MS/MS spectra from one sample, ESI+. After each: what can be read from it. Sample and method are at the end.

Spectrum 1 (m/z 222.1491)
222.149:100[precursor] 194.092:12 163.003:7 149.996:3 132.969:3 97.101:3[C7H13+] 91.054:4[C7H7+] 80.050:28[C5H6N+] 61.040:5 55.055:4[C4H7+]
[M]+ of C13H20NO2, probably 8-pyridin-1-ium-1-yloctanoic acid, O=C(O)CCCCCCC[n+]1ccccc1. RT 99 s.
Ranked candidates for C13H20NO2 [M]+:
8-pyridin-1-ium-1-yloctanoic acid, O=C(O)CCCCCCC[n+]1ccccc1, p=0.74
something else, p=0.26

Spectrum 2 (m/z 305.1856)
305.185:4[precursor] 262.989:4 199.027:4 170.137:5 169.133:100[C9H17N2O+] 143.070:4 113.059:4[C6H9O2+] 100.076:88[C5H10NO+] 85.028:12[C4H5O2+] 72.081:12[C4H10N+]
Ion formula probably C17H25N2O3+. RT 117 s.

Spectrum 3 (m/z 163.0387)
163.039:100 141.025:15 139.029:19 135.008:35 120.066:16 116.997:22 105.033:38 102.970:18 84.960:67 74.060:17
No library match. No formula scored well. Precursor loses C2H4 to 135.008, C2H6O to 116.997. Fragments with one fitting formula: 74.060 C3H8NO+. RT 118 s.

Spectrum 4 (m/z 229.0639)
229.064:84[precursor] 212.037:100[C9H10NO3S+ (NH3 lost)] 201.009:53 186.982:19 186.058:15[C8H12NO2S+ (HNCO lost)] 158.988:95 147.117:12 132.065:18[C5H10NO3+ (C4H3NS lost)] 82.065:11[C5H8N+] 70.065:75[C4H8N+]
Ion formula probably C9H13N2O3S+. This spectrum alone may not be enough to confirm it. RT 104 s.

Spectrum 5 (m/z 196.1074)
196.109:100[precursor] 177.055:16 145.028:14 137.071:10[C7H9N2O+ (C2H5NO lost)] 136.076:10[C8H10NO+ (CH4N2O lost)] 121.028:37[C7H5O2+ (C2H9N3 lost)] 120.044:12[C7H6NO+ (C2H8N2O lost)] 98.060:9[C5H8NO+ (C4H6N2O lost)] 70.065:24[C4H8N+] 61.040:10
Ion formula probably C9H14N3O2+. A better scan would help confirm this. RT 102 s.

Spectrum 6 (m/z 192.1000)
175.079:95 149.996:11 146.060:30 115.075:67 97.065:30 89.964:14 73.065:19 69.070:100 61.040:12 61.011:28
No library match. No formula scored well. Fragments with one fitting formula: 115.075 C6H11O2+, 97.065 C6H9O+, 73.065 C4H9O+, 69.070 C5H9+. RT 103 s.

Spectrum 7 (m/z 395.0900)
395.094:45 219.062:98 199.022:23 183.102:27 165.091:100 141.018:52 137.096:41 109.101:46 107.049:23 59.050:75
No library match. No formula scored well. Fragments with one fitting formula: 137.096 C9H13O+, 109.101 C8H13+, 107.049 C7H7O+, 59.050 C3H7O+. RT 112 s.

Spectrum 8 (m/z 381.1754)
187.133:44[C10H19O3+] 169.122:100[C10H17O2+] 151.112:60[C10H15O+] 141.018:27[C6H5O4+] 123.117:42[C9H15+] 109.101:19[C8H13+] 107.085:38[C8H11+] 85.028:10[C4H5O2+] 81.070:39[C6H9+] 71.049:22[C4H7O+]
Ion C16H29O10+, likely [M+H]+ of C16H28O10; structure open. RT 114 s.

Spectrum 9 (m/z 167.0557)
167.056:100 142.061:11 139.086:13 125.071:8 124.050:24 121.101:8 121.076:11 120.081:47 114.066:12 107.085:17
Ion C6H7N4O2+, likely [M+H]+ of C6H6N4O2; structure open. RT 97 s.

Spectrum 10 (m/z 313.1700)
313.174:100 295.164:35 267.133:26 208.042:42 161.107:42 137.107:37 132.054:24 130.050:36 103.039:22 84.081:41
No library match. No formula scored well. Fragments with one fitting formula: 161.107 C10H13N2+, 137.107 C8H13N2+, 103.039 C4H7O3+, 84.081 C5H10N+. RT 97 s.

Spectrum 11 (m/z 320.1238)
320.123:11[precursor] 274.118:15[C14H16N3O3+ (CH2O2 lost)] 205.097:13[C11H13N2O2+] 188.071:55[C11H10NO2+] 166.086:25[C9H12NO2+] 159.092:16[C10H11N2+] 155.045:19[C6H7N2O3+] 146.059:13[C9H8NO+] 120.081:100[C8H10N+] 86.096:49[C5H12N+]
Tentatively aspartyltryptophan, NC(CC(=O)O)C(=O)NC(Cc1c[nH]c2ccccc12)C(=O)O or a related isomer (C15H17N3O5, [M+H]+). RT 117 s.
Ranked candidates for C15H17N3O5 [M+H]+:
aspartyltryptophan, NC(CC(=O)O)C(=O)NC(Cc1c[nH]c2ccccc12)C(=O)O, p=0.20
something else, p=0.80

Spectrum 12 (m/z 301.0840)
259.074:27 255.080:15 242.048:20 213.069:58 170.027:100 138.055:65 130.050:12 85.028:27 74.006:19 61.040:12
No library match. Ranked ion formulas (unconfirmed): C12H17N2O5S+, score 0.60. If right, neutral C12H16N2O5S, [M+H]+. Assuming C12H17N2O5S+: assigned ions: 259.074 C10H15N2O4S+, 255.080 C11H15N2O3S+, 242.048 C10H12NO4S+, 213.069 C9H13N2O2S+, 170.027 C7H8NO2S+, 138.055 C7H8NO2+, 130.050 C5H8NO3+, 85.028 C4H5O2+, 74.006 C2H4NS+. Precursor loses C2H2O to 259.074, CH2O2 to 255.080. RT 107 s.

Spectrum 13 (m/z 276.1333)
276.133:13[precursor] 231.113:8[C13H15N2O2+ (CH3NO lost)] 213.065:5[C12H9N2O2+ (C2H9NO lost)] 205.097:50[C11H13N2O2+ (C3H5NO lost)] 188.070:100[C11H10NO2+ (C3H8N2O lost)] 185.107:5[C12H13N2+ (C2H5NO3 lost)] 146.060:17[C9H8NO+] 130.086:5[C6H12NO2+] 99.055:6[C4H7N2O+] 61.040:31
Likely Alanyl-tryptophan, CC(N)C(=O)NC(Cc1c[nH]c2ccccc12)C(=O)O or a close isomer (C14H17N3O3, [M+H]+). Class: Carboxylic acids and derivatives. RT 110 s.
Ranked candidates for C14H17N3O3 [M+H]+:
Alanyl-tryptophan, CC(N)C(=O)NC(Cc1c[nH]c2ccccc12)C(=O)O, p=0.71
something else, p=0.29

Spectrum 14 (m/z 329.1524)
284.094:23[C13H18NO4S+ (C2H7N lost)] 221.100:8 220.097:100[C12H14NO3+] 199.028:7 174.091:23[C11H12NO+] 168.102:28[C9H14NO2+] 166.053:25[C5H12NO3S+] 85.028:14[C4H5O2+] 74.024:10[C2H4NO2+] 56.050:10[C3H6N+]
Ion formula probably C15H25N2O4S+. RT 117 s.

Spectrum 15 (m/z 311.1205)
311.120:89[precursor] 265.117:12 198.037:65[C6H9NNaO5+] 180.026:57[C6H7NNaO4+] 154.084:33[C6H13NNaO2+] 147.076:12[C5H11N2O3+] 136.076:16[C8H10NO+] 130.050:100[C5H8NO3+] 129.066:17[C5H9N2O2+] 84.044:14[C4H6NO+]
Ion C12H20N2NaO6+, likely [M+Na]+ of C12H20N2O6; structure open. RT 116 s.

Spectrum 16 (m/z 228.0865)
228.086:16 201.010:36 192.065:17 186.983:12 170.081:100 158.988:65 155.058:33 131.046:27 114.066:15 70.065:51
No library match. No formula scored well. Precursor loses 2 H2O to 192.065. Fragments with one fitting formula: 70.065 C4H8N+. RT 113 s.

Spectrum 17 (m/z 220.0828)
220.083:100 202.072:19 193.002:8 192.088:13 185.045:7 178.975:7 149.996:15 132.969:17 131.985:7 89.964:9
Ion formula probably C9H10N5O2+. This spectrum alone may not be enough to confirm it. RT 107 s.

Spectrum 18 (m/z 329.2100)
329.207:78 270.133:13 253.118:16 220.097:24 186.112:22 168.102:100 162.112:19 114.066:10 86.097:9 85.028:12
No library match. No formula scored well. Fragments with one fitting formula: 114.066 C4H8N3O+, 86.097 C5H12N+, 85.028 C4H5O2+. RT 121 s.

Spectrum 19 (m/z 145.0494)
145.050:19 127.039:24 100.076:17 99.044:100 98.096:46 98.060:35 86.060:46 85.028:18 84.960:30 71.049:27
Ion formula C6H9O4+; adduct and structure open. RT 120 s.

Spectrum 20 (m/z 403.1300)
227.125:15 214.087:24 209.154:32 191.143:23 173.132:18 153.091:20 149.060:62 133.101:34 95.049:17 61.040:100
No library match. Ranked ion formulas (unconfirmed): C14H24N2NaO10+, score 0.15. Fragments with one fitting formula: 173.132 C13H17+, 133.101 C10H13+, 95.049 C6H7O+. RT 112 s.

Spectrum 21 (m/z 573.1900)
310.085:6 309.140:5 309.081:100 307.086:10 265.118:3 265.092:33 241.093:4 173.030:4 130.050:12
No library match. Ranked ion formulas (unconfirmed): C24H33N2O14+, score 0.22. Fragments with one fitting formula: 130.050 C5H8NO3+. RT 98 s.

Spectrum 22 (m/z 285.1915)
285.191:100[precursor] 222.160:34[C12H20N3O+ (CH5NO2 lost)] 221.100:32 220.097:89 174.091:37[C11H12NO+] 170.129:77[C8H16N3O+] 134.096:34[C9H12N+] 116.071:59[C5H10NO2+] 100.112:28[C6H14N+] 70.065:90[C4H8N+]
Ion C13H25N4O3+, likely [M+H]+ of C13H24N4O3; structure open. Class: Carboxylic acids and derivatives. RT 113 s.

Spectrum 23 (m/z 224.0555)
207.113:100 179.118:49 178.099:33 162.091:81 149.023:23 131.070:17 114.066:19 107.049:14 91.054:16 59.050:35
Ion formula C10H10NO5+; adduct and structure open. A better scan would help confirm this. Some main peaks are unassigned, so the spectrum may be mixed. RT 122 s.

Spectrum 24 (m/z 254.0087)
218.081:5 208.097:5 188.070:9 179.070:27 177.030:8 174.052:47[C8H9NNaO2+ (SO3 lost)] 137.060:100[C8H9O2+] 81.033:8[C5H5O+] 76.039:13[C2H6NO2+] 61.040:6
Tentatively Paracetamol sulfate, CC(=O)Nc1ccc(OS(=O)(=O)O)cc1 (C8H9NO5S, [M+Na]+). RT 107 s.
Ranked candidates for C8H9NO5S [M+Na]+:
Paracetamol sulfate, CC(=O)Nc1ccc(OS(=O)(=O)O)cc1, p=0.58
something else, p=0.42

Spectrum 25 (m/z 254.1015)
254.099:37[precursor] 191.119:24 188.071:28[C11H10NO2+ (CH6O3 lost)] 179.071:30[C10H11O3+ (C2H5NO2 lost)] 177.030:33 174.052:48 137.060:100[C8H9O2+] 81.034:34[C5H5O+] 76.039:41[C2H6NO2+] 61.040:28
Ion C12H16NO5+, likely [M+H]+ of C12H15NO5; structure open. Class: Carboxylic acids and derivatives. RT 109 s.

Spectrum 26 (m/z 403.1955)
227.125:13 209.154:27[C13H21O2+] 191.143:21[C13H19O+] 173.132:17[C13H17+] 153.091:20[C9H13O2+] 149.060:54[C9H9O2+] 133.101:29[C10H13+] 109.101:16[C8H13+] 95.049:15[C6H7O+] 61.040:100
Ion C19H31O9+, likely [M+H]+ of C19H30O9; structure open. RT 113 s.

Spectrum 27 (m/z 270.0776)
211.108:29 207.051:19 181.051:17[C12H7NO+•] 149.060:26[C9H9O2+] 143.052:26 130.050:16 122.027:20 113.060:19 107.049:100[C7H7O+] 61.040:27
Ion formula probably C15H12NO4+. RT 110 s.

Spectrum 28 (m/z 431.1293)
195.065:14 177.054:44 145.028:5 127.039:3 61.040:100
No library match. Ranked ion formulas (unconfirmed): C17H23N2O11+, score 0.81. If right, neutral C17H22N2O11, [M+H]+. Assuming C17H23N2O11+: assigned ions: 195.065 C10H11O4+, 177.054 C10H9O3+, 145.028 C9H5O2+. RT 106 s.

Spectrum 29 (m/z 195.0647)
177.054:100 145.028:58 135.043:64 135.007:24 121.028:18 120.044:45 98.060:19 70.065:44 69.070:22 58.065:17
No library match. No formula scored well. Precursor loses H2O to 177.054, C2H4O2 to 135.043. Fragments with one fitting formula: 69.070 C5H9+, 58.065 C3H8N+. RT 101 s.

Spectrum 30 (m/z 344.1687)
344.170:100[precursor] 298.164:38[C15H24NO5+ (CH2O2 lost)] 262.143:26[C15H20NO3+ (CH6O4 lost)] 201.122:16 198.021:17 196.005:14 144.065:90[C6H10NO3+] 116.070:50[C5H10NO2+] 88.039:36[C3H6NO2+] 86.096:15[C5H12N+]
Ion C16H26NO7+, likely [M+H]+ of C16H25NO7; structure open. RT 107 s.

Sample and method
Source: Homo sapiens
MS platform: Q Exactive
Preparation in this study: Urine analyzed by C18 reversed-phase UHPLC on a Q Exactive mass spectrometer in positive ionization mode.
Material: urine
Method: C18 RP-UHPLC positive mode, Q Exactive
Clinical group: type 1 diabetes
Data set: SEED Grants - - Urine
